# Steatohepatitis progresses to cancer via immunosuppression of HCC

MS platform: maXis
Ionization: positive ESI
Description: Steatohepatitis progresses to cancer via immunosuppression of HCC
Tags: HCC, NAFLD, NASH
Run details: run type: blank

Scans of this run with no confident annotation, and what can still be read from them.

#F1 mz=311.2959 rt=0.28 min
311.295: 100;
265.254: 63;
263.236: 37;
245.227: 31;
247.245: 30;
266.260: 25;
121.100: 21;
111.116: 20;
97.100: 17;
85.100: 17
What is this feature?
Probably FA 18:1 ethyl ester, C20H38O2, as [M+H]+.
Peaks: 311.295: precursor; 265.254: C18H33O+ (loss of C2H6O); 263.236: C18H31O+ (loss of C2H8O); 245.227: C18H29+ (loss of C2H10O2); 121.100: C9H13+; 111.116: C8H15+; 97.100: C7H13+; 85.100: C6H13+

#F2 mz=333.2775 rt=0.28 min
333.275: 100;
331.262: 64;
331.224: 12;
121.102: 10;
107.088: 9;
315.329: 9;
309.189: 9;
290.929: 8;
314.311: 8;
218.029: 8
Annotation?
Ion formula probably C22H37O2+. This scan alone may not settle the call.

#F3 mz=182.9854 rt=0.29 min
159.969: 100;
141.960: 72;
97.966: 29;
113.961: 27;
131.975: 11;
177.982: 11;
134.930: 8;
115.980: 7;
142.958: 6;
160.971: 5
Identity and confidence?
Reads as inorganic or metal-containing ion.

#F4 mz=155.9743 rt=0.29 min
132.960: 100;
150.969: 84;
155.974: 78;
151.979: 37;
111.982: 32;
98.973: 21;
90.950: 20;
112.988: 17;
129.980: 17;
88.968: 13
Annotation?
Reads as inorganic or metal-containing ion.

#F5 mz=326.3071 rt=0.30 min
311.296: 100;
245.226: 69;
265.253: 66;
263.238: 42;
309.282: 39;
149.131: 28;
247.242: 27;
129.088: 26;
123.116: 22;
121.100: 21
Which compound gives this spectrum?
Ion formula probably C20H40NO2+.
Peaks: 309.282: C20H37O2+ (loss of NH3); 265.253: C18H33O+ (loss of C2H7NO); 263.238: C18H31O+ (loss of C2H9NO); 247.242: C18H31+ (loss of C2H9NO2); 245.226: C18H29+ (loss of C2H11NO2); 149.131: C11H17+; 123.116: C9H15+; 121.100: C9H13+

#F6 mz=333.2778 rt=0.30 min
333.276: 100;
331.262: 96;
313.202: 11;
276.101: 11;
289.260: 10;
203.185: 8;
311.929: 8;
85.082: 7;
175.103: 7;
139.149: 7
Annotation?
Ion formula probably C22H37O2+. This scan alone may not settle the call.

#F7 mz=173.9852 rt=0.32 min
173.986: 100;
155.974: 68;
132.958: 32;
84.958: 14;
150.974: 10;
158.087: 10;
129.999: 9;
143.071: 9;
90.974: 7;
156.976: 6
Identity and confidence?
Reads as inorganic or metal-containing ion. This scan alone may not settle the call.

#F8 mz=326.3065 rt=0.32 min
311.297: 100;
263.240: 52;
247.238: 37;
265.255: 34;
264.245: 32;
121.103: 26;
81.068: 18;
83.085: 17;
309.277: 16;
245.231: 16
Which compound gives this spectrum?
Ion formula C20H40NO2+; adduct and structure open.

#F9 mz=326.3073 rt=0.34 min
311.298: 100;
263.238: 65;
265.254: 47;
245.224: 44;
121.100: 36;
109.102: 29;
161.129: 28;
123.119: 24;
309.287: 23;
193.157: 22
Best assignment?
Ion formula probably C20H40NO2+.

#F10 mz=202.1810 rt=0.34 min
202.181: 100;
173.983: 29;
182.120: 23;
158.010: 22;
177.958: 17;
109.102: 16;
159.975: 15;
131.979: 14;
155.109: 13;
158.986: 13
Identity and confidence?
No confident match or formula.

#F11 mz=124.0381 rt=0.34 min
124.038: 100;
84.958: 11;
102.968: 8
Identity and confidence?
Ion formula C6H6NO2+; adduct and structure open. This scan alone may not settle the call.

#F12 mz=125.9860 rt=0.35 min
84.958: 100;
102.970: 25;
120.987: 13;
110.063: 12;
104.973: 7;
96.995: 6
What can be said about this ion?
Reads as calcium adduct ion (CaC3H4NO2+).

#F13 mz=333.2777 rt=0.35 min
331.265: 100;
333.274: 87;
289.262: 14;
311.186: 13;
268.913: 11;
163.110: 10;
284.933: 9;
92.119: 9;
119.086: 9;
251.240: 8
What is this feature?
Low-mass fragments fit 119.086 C9H11+. Tentative formulas, best first: C22H37O2+ (score 0.16, explains 29%).

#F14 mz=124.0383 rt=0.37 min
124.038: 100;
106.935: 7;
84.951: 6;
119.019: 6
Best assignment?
Ion formula probably C6H6NO2+. This scan alone may not settle the call.

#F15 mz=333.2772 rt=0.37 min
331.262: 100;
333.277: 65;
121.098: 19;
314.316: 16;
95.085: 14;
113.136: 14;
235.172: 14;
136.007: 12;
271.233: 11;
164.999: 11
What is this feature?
Ion formula probably C22H37O2+. This scan alone may not settle the call.
